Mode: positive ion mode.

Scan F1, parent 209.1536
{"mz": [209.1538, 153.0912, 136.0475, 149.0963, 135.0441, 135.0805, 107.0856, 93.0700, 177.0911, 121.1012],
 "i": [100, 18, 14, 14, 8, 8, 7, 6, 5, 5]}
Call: Likely formula C13H20O2 ([M+H]+, ion C13H21O2+). (p = 0.83). Retention time: 7.5 min.
Assigned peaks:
- 209.1538 = C13H21O2+ precursor
- 153.0912 = C9H13O2+ loss of C4H8
- 149.0963 = C10H13O+ loss of C3H8O
- 135.0805 = C9H11O+ loss of C4H10O
- 121.1012 = C9H13+ loss of C4H8O2
- 107.0856 = C8H11+
- 93.0700 = C7H9+

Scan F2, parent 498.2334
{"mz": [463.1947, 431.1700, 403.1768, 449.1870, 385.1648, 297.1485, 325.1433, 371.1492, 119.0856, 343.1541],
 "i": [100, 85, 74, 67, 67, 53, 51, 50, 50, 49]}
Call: Likely formula C24H32O10 ([M+NH4]+, ion C24H36NO10+). (p = 0.97). Retention time: 7.5 min.
Assigned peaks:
- 431.1700 = C23H27O8+ loss of CH9NO2
- 385.1648 = C22H25O6+
- 371.1492 = C21H23O6+
- 119.0856 = C9H11+

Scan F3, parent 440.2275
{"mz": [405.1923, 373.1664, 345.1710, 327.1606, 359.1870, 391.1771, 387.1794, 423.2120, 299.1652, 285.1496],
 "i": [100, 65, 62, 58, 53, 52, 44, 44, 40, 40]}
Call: Likely formula C22H30O8 ([M+NH4]+, ion C22H34NO8+). Retention time: 7.6 min.

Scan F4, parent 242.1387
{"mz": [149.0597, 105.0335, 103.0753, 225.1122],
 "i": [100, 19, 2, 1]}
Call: [M+NH4]+ of C12H16O4; best candidate, uncertain: 2-(2-methoxyethoxy)ethyl benzoate, COCCOCCOC(=O)c1ccccc1. Likely class: Benzene and substituted derivatives. (p = 0.69). Retention time: 7.6 min.
Assigned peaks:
- 149.0597 = C9H9O2+ loss of C3H11NO2
- 105.0335 = C7H5O+
Structure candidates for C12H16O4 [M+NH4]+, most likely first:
- 2-(2-methoxyethoxy)ethyl benzoate, COCCOCCOC(=O)c1ccccc1 0.69
- not listed 0.31

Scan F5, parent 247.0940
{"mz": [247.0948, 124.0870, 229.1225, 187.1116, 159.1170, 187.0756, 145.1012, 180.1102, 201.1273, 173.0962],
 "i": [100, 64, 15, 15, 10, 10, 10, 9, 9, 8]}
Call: Likely formula C12H16O4 ([M+Na]+, ion C12H16NaO4+). Retention time: 7.6 min.

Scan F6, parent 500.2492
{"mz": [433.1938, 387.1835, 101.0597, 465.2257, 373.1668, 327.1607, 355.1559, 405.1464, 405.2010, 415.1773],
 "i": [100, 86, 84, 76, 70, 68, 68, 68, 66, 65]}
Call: Ion formula C24H38NO10+; adduct and structure open. Retention time: 7.6 min.

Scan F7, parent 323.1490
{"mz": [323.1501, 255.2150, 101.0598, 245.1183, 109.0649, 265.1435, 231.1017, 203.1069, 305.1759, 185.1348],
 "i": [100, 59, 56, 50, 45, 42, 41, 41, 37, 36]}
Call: Likely formula C17H22O6 ([M+H]+, ion C17H23O6+). (p = 0.70). Retention time: 7.7 min.
Assigned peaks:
- 323.1501 = C17H23O6+ precursor
- 265.1435 = C15H21O4+ loss of C2H2O2
- 245.1183 = C15H17O3+ loss of C2H6O3
- 231.1017 = C14H15O3+ loss of C3H8O3
- 203.1069 = C13H15O2+
- 109.0649 = C7H9O+
- 101.0598 = C5H9O2+

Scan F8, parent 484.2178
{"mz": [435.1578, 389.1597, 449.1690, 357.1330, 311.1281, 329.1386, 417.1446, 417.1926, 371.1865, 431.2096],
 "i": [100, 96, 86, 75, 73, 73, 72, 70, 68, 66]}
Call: Likely formula C23H30O10 ([M+NH4]+, ion C23H34NO10+). (p = 0.94). Retention time: 7.8 min.
Assigned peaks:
- 389.1597 = C21H25O7+ loss of C2H9NO3
- 371.1865 = C22H27O5+
- 357.1330 = C20H21O6+

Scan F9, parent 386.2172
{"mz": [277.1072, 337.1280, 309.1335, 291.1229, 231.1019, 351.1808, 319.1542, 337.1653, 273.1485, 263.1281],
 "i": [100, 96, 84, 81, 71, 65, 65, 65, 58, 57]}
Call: Likely formula C19H28O7 ([M+NH4]+, ion C19H32NO7+). (p = 0.97). Retention time: 7.8 min.
Assigned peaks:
- 351.1808 = C19H27O6+ loss of H2O + NH3
- 337.1653 = C18H25O6+ loss of CH7NO
- 319.1542 = C18H23O5+ loss of CH9NO2
- 309.1335 = C16H21O6+ loss of C3H11NO
- 291.1229 = C16H19O5+ loss of C3H13NO2
- 273.1485 = C17H21O3+

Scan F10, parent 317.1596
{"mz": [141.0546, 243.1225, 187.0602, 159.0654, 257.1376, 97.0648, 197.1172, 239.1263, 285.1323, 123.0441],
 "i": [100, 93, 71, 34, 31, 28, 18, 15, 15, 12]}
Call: Likely formula C15H24O7 ([M+H]+, ion C15H25O7+). (p = 0.90). Retention time: 7.9 min.
Assigned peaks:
- 257.1376 = C13H21O5+ loss of C2H4O2
- 243.1225 = C12H19O5+ loss of C3H6O2
- 197.1172 = C11H17O3+
- 187.0602 = C8H11O5+
- 159.0654 = C7H11O4+
- 141.0546 = C7H9O3+
- 123.0441 = C7H7O2+
- 97.0648 = C6H9O+

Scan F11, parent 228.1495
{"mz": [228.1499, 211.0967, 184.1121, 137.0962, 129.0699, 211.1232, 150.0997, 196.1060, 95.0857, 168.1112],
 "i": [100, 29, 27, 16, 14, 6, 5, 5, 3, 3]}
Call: Ion formula C14H18N3+; adduct and structure open. A better scan would help confirm this. Retention time: 7.9 min.

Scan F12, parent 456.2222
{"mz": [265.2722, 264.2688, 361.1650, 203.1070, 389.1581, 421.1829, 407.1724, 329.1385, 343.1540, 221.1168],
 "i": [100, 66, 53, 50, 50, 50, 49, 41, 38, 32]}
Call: Ion formula C22H34NO9+; adduct and structure open. A better scan would help confirm this. (p = 0.97). Retention time: 7.9 min.
Assigned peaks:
- 361.1650 = C20H25O6+ loss of C2H9NO3
- 343.1540 = C20H23O5+
- 329.1385 = C19H21O5+
- 221.1168 = C13H17O3+
- 203.1070 = C13H15O2+

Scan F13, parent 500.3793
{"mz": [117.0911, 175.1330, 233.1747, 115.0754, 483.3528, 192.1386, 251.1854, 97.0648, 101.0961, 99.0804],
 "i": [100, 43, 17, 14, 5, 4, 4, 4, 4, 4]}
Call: [M+NH4]+ of C24H50O9, probably PPG (8), CC(O)COC(C)COC(C)COC(C)COC(C)COC(C)COC(C)COC(C)CO. Likely class: Organooxygen compounds. (p = 0.75). Retention time: 7.9 min.
Assigned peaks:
- 483.3528 = C24H51O9+ loss of NH3
- 251.1854 = C12H27O5+
- 233.1747 = C12H25O4+
- 192.1386 = C12H18NO+
- 175.1330 = C9H19O3+
- 117.0911 = C6H13O2+
- 115.0754 = C6H11O2+
Structure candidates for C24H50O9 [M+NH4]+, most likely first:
- PPG (8), CC(O)COC(C)COC(C)COC(C)COC(C)COC(C)COC(C)COC(C)CO 0.75
- OCCCOCCCOCCCOCCCOCCCOCCCOCCCOCCCO 0.05
- CC(O)COC(C)COC(C)COC(C)COCC(C)OCC(C)OCC(C)OCC(C)O 0.04
- not listed 0.16

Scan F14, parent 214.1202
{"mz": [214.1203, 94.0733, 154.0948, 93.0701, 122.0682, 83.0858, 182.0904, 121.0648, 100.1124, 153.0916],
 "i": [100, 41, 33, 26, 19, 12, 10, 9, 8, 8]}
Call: Tentative composition C12H17NNaO+. A better scan would help confirm this. Retention time: 7.9 min.

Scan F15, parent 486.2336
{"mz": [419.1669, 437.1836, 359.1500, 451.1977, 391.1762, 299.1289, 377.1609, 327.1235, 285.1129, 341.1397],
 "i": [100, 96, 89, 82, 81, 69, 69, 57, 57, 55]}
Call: Likely formula C23H32O10 ([M+NH4]+, ion C23H36NO10+). (p = 0.97). Retention time: 8.0 min.
Assigned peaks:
- 451.1977 = C23H31O9+ loss of H2O + NH3
- 391.1762 = C21H27O7+ loss of C2H9NO3
- 377.1609 = C20H25O7+
- 359.1500 = C20H23O6+

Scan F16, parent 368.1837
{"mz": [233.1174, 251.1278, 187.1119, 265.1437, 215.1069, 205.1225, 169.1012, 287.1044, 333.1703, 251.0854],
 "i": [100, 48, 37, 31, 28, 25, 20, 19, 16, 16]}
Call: Reads as calcium adduct ion (CaC14H31N3O4Na+). (p = 0.53). Retention time: 8.0 min.

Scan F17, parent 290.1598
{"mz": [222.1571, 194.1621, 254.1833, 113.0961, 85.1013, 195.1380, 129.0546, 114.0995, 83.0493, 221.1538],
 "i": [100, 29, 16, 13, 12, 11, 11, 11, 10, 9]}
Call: Ion formula C13H24NO6+; adduct and structure open. A better scan would help confirm this. Some main peaks are unassigned, so the spectrum may be mixed. Retention time: 8.1 min.

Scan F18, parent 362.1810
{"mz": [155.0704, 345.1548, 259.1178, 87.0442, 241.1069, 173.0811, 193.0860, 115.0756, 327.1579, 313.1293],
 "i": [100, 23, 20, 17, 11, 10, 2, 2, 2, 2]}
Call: [M+NH4]+ of C16H24O8; best candidate, uncertain: CC1CC(=O)OC(C)CC(=O)OC(C)CC(=O)OC(C)CC(=O)O1. (p = 0.52). Retention time: 8.2 min.
Assigned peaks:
- 345.1548 = C16H25O8+ loss of NH3
- 259.1178 = C12H19O6+
- 241.1069 = C12H17O5+
- 173.0811 = C8H13O4+
- 155.0704 = C8H11O3+
- 87.0442 = C4H7O2+
Structure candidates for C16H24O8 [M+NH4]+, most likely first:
- CC1CC(=O)OC(C)CC(=O)OC(C)CC(=O)OC(C)CC(=O)O1 0.52
- not listed 0.48

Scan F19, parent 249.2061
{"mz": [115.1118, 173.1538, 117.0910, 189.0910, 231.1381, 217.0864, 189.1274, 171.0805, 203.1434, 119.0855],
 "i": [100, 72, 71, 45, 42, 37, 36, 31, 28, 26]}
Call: Tentative composition C13H29O4+. A better scan would help confirm this. Retention time: 8.3 min.

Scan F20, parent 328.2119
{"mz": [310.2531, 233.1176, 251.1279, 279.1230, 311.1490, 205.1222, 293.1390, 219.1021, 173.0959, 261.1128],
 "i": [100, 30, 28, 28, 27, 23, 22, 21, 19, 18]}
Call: Likely formula C17H26O5 ([M+NH4]+, ion C17H30NO5+). (p = 0.97). Retention time: 8.3 min.
Assigned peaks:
- 251.1279 = C14H19O4+ loss of C3H11NO
- 233.1176 = C14H17O3+ loss of C3H13NO2
- 173.0959 = C12H13O+

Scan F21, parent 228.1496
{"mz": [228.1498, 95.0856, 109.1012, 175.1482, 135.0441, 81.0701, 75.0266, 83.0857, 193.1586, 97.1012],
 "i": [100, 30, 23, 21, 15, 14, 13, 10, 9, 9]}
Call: Tentative composition C14H18N3+. (p = 0.76). Retention time: 8.4 min.
Assigned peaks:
- 228.1498 = C14H18N3+ precursor
- 109.1012 = C8H13+
- 97.1012 = C7H13+
- 95.0856 = C7H11+
- 83.0857 = C6H11+
- 81.0701 = C6H9+

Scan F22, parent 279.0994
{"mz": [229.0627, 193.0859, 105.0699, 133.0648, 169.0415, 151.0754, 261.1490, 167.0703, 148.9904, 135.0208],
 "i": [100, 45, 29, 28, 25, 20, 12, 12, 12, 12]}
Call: Tentative composition C12H20ClO5+. (p = 0.53). Retention time: 8.4 min.
Assigned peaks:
- 229.0627 = C11H14ClO3+ loss of CH6O2
- 193.0859 = C11H13O3+ loss of CH7ClO2
- 169.0415 = C9H10ClO+
- 167.0703 = C9H11O3+
- 151.0754 = C9H11O2+
- 135.0208 = C5H8ClO2+
- 133.0648 = C9H9O+
- 105.0699 = C8H9+

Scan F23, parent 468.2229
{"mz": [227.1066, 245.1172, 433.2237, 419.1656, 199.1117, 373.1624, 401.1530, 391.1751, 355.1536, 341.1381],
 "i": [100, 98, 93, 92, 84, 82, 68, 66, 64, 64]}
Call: Tentative composition C23H34NO9+. (p = 0.62). Retention time: 8.4 min.
Assigned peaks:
- 391.1751 = C21H27O7+ loss of C2H7NO2
- 355.1536 = C21H23O5+
- 341.1381 = C20H21O5+
- 245.1172 = C15H17O3+
- 227.1066 = C15H15O2+
- 199.1117 = C14H15O+

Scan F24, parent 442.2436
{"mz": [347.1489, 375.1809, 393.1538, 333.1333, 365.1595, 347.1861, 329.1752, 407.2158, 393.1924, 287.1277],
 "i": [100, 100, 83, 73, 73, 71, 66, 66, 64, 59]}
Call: Likely formula C22H32O8 ([M+NH4]+, ion C22H36NO8+). Retention time: 8.4 min.

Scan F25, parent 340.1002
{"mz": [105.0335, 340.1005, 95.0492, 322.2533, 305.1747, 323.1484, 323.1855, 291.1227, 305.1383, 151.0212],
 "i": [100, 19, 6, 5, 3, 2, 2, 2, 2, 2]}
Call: Tentative composition C19H18NO3S+. (p = 0.74). Retention time: 8.5 min.
Assigned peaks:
- 340.1005 = C19H18NO3S+ precursor
- 105.0335 = C7H5O+
- 95.0492 = C6H7O+

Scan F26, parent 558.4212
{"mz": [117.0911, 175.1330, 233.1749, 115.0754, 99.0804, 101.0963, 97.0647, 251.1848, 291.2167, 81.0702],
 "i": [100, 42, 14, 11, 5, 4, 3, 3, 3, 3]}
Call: [M+NH4]+ of C27H56O10; best candidate, uncertain: PPG (9), CC(O)COC(C)COC(C)COC(C)COC(C)COC(C)COC(C)COC(C)COC(C)CO. (p = 0.65). Retention time: 8.6 min.
Assigned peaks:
- 233.1749 = C12H25O4+
- 175.1330 = C9H19O3+
- 117.0911 = C6H13O2+
- 115.0754 = C6H11O2+
- 99.0804 = C6H11O+
Structure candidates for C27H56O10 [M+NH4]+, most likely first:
- PPG (9), CC(O)COC(C)COC(C)COC(C)COC(C)COC(C)COC(C)COC(C)COC(C)CO 0.65
- not listed 0.35

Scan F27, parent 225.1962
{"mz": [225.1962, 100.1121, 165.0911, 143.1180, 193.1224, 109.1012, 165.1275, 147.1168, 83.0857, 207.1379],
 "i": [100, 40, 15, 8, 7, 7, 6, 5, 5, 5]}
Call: [M+H]+ of C13H24N2O, probably Dicyclohexylurea, O=C(NC1CCCCC1)NC1CCCCC1. (p = 0.70). Retention time: 8.6 min.
Assigned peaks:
- 225.1962 = C13H25N2O+ precursor
- 165.1275 = C11H17O+ loss of C2H8N2
- 147.1168 = C11H15+ loss of C2H10N2O
- 143.1180 = C7H15N2O+ (*NC(=O)NC1CCCCC1)
- 109.1012 = C8H13+
- 100.1121 = C6H14N+ (*NC1CCCCC1)
- 83.0857 = C6H11+ (*C1CCCCC1)
Structure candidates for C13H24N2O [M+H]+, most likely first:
- Dicyclohexylurea, O=C(NC1CCCCC1)NC1CCCCC1 0.70
- not listed 0.30

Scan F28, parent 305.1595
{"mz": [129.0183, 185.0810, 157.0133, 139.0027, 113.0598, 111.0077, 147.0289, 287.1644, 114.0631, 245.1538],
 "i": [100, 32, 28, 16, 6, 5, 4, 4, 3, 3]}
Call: Tentatively 1,3-Dibutyl citrate, CCCCOC(=O)CC(O)(CC(=O)OCCCC)C(=O)O or a related isomer (C14H24O7, [M+H]+). (p = 0.51). Retention time: 8.7 min.
Assigned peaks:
- 185.0810 = C9H13O4+
- 157.0133 = C6H5O5+
- 147.0289 = C5H7O5+
- 129.0183 = C5H5O4+
- 113.0598 = C6H9O2+
- 111.0077 = C5H3O3+

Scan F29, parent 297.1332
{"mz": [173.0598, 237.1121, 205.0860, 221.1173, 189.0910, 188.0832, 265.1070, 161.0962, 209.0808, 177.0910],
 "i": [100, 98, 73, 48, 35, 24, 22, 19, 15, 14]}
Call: Likely formula C15H20O6 ([M+H]+, ion C15H21O6+). (p = 0.90). Retention time: 8.9 min.
Assigned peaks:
- 265.1070 = C14H17O5+ loss of CH4O
- 237.1121 = C13H17O4+ loss of C2H4O2
- 221.1173 = C13H17O3+ loss of C2H4O3
- 209.0808 = C11H13O4+ loss of C4H8O2
- 205.0860 = C12H13O3+ loss of C3H8O3
- 189.0910 = C12H13O2+
- 188.0832 = C12H12O2+•
- 177.0910 = C11H13O2+
- 161.0962 = C11H13O+

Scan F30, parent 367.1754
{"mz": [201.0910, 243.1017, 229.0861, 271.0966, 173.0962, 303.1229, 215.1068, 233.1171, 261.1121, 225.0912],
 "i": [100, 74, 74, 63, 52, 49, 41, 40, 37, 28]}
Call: Likely formula C19H26O7 ([M+H]+, ion C19H27O7+). (p = 0.86). Retention time: 8.9 min.
Assigned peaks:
- 303.1229 = C17H19O5+ loss of C2H8O2
- 271.0966 = C16H15O4+ loss of C3H12O3
- 261.1121 = C15H17O4+
- 233.1171 = C14H17O3+
- 215.1068 = C14H15O2+
- 201.0910 = C13H13O2+
- 173.0962 = C12H13O+

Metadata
Source given for the study: environmental samples
Mass spectrometer: Q Exactive
Study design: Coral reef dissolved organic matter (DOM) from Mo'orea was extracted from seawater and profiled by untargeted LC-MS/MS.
Setting: coral reef, Mo'orea
Material: seawater DOM (PPL extract)
Method: Q Exactive LC-MS/MS, PPL extract
Dataset: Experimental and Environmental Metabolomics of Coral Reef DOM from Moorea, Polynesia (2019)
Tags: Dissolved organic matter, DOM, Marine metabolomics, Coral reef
